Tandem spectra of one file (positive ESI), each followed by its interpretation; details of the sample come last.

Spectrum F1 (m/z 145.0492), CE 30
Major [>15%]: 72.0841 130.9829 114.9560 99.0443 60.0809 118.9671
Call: The ion is C6H9O4+. Possibly formed in the source. Much of the strong signal is not assigned to this ion. tR 28.8 min.

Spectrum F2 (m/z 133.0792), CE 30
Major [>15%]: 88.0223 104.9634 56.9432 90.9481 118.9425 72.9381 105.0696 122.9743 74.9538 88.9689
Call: Best ion formula, uncertain: C5H13N2S+. Much of the strong signal is not assigned to this ion. tR 28.8 min.

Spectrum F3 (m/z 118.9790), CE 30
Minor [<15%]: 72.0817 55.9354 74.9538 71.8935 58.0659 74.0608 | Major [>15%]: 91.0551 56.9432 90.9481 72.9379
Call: Likely inorganic or metal-containing ion. (p = 0.80). tR 28.7 min.

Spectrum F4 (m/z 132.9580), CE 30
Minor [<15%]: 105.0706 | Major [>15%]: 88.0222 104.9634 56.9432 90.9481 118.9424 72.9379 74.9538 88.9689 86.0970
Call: Likely inorganic or metal-containing ion. (p = 0.80) The spectrum may be mixed. tR 28.8 min.

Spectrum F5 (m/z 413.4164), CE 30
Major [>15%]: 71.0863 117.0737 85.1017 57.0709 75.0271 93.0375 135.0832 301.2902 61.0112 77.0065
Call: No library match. No confident formula. By mass alone: 85.1017 C6H13+, 71.0863 C5H11+. tR 28.8 min.

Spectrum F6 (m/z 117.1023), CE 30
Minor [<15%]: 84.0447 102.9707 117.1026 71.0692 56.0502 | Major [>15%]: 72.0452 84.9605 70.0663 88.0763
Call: Ion C5H13N2O+, likely [M+H]+ of C5H12N2O; structure open. (p = 0.90) The spectrum may be mixed. tR 28.7 min.
Ranked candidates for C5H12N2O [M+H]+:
- Tetramethylurea, CN(C)C(=O)N(C)C 56%
- not listed 44%
Peaks:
- 117.1026 C5H13N2O+ (precursor)
- 88.0763 C4H10NO+ (CH3N lost)
- 72.0452 C3H6NO+ (C2H7N lost)
- 70.0663 C4H8N+ (CH5NO lost)
- 56.0502 C3H6N+ (C2H7NO lost)

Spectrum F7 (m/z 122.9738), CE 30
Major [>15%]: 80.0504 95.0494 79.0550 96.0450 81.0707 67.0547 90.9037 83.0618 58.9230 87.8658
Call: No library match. No confident formula. tR 28.8 min.

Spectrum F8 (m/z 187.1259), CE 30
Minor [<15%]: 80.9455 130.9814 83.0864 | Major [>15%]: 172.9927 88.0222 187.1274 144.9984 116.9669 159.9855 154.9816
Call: Ion C9H19N2S+, likely [M+H]+ of C9H18N2S; structure open. Much of the strong signal is not assigned to this ion. tR 28.7 min.

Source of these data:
Sample origin: Homo sapiens
Mass spectrometer: Agilent 6545 QTOF
Sample: material: breast cancer cells; extract: 80% methanol; genotype: control (empty vector); strain: MDA-MB-231; chromatography: Reversed phase; Agilent InfityLab Poroshell 120 SB-C18 (100 x 2.1mm, 2.7um)
Dataset: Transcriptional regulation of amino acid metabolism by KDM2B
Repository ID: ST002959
